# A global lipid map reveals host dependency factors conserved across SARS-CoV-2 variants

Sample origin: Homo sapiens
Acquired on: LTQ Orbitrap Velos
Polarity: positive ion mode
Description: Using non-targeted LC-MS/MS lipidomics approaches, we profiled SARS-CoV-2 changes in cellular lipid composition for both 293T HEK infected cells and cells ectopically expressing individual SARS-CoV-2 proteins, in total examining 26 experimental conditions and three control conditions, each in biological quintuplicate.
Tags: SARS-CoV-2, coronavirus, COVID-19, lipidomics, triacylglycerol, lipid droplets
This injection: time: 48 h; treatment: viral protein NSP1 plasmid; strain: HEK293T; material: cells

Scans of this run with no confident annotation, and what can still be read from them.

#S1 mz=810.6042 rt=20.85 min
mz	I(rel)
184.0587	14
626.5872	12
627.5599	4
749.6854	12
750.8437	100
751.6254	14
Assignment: Best ion formula, uncertain: C46H85NO8P+. This scan alone may not settle the call. Some main peaks are unassigned, so the spectrum may be mixed.

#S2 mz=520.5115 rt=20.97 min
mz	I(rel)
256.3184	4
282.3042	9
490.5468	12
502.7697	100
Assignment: Likely inorganic or metal-containing ion. This scan alone may not settle the call.

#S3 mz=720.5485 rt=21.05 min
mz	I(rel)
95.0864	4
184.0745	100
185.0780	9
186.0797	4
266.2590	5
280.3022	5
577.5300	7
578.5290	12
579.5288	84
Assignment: Best ion formula, uncertain: C39H77NO8P+. The selected precursor is its M+2 isotope peak.
